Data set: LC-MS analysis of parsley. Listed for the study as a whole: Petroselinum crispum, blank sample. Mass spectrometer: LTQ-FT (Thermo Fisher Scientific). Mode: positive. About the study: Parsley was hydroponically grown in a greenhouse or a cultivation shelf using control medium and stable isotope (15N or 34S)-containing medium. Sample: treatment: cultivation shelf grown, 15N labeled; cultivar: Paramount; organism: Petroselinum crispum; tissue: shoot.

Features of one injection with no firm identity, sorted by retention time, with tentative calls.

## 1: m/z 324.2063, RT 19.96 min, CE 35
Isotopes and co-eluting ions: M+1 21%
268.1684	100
Tentative composition C20H26N3O+. This scan alone may not settle the call.

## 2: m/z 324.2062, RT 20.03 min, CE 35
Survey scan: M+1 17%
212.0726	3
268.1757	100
Tentative composition C20H26N3O+. This scan alone may not settle the call. Some main peaks are unassigned, so the spectrum may be mixed.

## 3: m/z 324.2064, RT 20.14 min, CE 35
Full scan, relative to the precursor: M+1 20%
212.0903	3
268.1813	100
Tentative composition C20H26N3O+. This scan alone may not settle the call. (p = 0.88).
Peak assignments: 268.1813 C17H22N3+ (C3H4O lost)

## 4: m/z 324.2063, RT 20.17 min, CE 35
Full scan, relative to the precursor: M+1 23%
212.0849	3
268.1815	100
Tentative composition C20H26N3O+. This scan alone may not settle the call. (p = 0.88).
Peak assignments: 268.1815 C17H22N3+ (C3H4O lost)

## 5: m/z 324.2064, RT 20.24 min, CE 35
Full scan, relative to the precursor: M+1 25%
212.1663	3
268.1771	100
Tentative composition C20H26N3O+. This scan alone may not settle the call. Some main peaks are unassigned, so the spectrum may be mixed.

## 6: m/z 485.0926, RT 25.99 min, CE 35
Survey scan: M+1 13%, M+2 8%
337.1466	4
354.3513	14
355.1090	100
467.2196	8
Unknown.

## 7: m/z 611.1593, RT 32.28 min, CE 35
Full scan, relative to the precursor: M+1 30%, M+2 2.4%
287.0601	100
Tentative composition C27H31O16+. This scan alone may not settle the call. (p = 0.88).
Ranked candidates: Cyanidin-3-O-sophoroside, [O-]c1cc(-c2[o+]c3cc(O)cc(O)c3cc2OC2OC(CO)C(O)C(O)C2OC2OC(CO)C(O)C(O)C2O)ccc1O as [M+H]+, p=0.05; Luteolin-7,3'-di-O-glucoside, O=c1cc(-c2ccc(O)c(OC3OC(CO)C(O)C(O)C3O)c2)oc2cc(OC3OC(CO)C(O)C(O)C3O)cc(O)c12 as [M+H]+, p=0.03; Cyanidin 3,3'-diglucoside, OCC1OC(Oc2cc(-c3[o+]c4cc(O)cc(O)c4cc3OC3OC(CO)C(O)C(O)C3O)ccc2O)C(O)C(O)C1O as [M]+, p=0.03; not listed, p=0.89
Peak assignments: 287.0601 C8H15O11+

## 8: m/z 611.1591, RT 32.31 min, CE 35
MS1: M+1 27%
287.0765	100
Tentative composition C27H31O16+. This scan alone may not settle the call. (p = 0.88).
Ranked candidates: Cyanidin-3-O-sophoroside, [O-]c1cc(-c2[o+]c3cc(O)cc(O)c3cc2OC2OC(CO)C(O)C(O)C2OC2OC(CO)C(O)C(O)C2O)ccc1O as [M+H]+, p=0.05; Luteolin-7,3'-di-O-glucoside, O=c1cc(-c2ccc(O)c(OC3OC(CO)C(O)C(O)C3O)c2)oc2cc(OC3OC(CO)C(O)C(O)C3O)cc(O)c12 as [M+H]+, p=0.03; Cyanidin 3,3'-diglucoside, OCC1OC(Oc2cc(-c3[o+]c4cc(O)cc(O)c4cc3OC3OC(CO)C(O)C(O)C3O)ccc2O)C(O)C(O)C1O as [M]+, p=0.03; not listed, p=0.89
Peak assignments: 287.0765 C12H15O8+

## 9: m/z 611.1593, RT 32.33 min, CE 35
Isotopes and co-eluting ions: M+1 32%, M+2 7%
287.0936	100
Tentative composition C27H31O16+. This scan alone may not settle the call.

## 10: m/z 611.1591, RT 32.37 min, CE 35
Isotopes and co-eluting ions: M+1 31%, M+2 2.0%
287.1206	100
Tentative composition C27H31O16+. This scan alone may not settle the call. Some main peaks are unassigned, so the spectrum may be mixed.

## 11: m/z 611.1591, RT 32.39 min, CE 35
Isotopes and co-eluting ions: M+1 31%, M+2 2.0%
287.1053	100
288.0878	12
Tentative composition C27H31O16+. This scan alone may not settle the call.

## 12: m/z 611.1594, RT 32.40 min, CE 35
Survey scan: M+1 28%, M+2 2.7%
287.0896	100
Tentative composition C27H31O16+. This scan alone may not settle the call.

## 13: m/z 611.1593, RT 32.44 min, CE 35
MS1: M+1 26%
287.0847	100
Tentative composition C27H31O16+. This scan alone may not settle the call. (p = 0.88)

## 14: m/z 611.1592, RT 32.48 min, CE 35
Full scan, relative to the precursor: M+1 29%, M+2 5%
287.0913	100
Tentative composition C27H31O16+. (p = 0.89).
Peak assignments: 287.0913 C16H15O5+

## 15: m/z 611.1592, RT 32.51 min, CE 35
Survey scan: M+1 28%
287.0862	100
Tentative composition C27H31O16+. This scan alone may not settle the call. (p = 0.88)

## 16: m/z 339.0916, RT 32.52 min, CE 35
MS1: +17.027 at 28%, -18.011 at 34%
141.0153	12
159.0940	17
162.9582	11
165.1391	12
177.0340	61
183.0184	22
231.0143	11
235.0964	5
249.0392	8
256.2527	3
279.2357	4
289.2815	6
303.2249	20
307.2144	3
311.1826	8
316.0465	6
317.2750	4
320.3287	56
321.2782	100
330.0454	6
Tentative composition C12H19O11+. Some main peaks are unassigned, so the spectrum may be mixed.

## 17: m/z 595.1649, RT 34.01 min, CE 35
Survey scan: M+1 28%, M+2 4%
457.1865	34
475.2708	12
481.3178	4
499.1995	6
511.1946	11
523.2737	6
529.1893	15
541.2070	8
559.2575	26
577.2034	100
Tentative composition C27H31O15+. This scan alone may not settle the call. Some main peaks are unassigned, so the spectrum may be mixed.

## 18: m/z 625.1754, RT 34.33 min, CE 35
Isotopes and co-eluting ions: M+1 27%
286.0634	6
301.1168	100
Tentative composition C28H33O16+. This scan alone may not settle the call. Some main peaks are unassigned, so the spectrum may be mixed.

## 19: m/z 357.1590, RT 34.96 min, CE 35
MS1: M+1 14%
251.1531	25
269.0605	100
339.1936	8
Tentative formulas, best first: C13H30N2O5PS+, score 0.16.
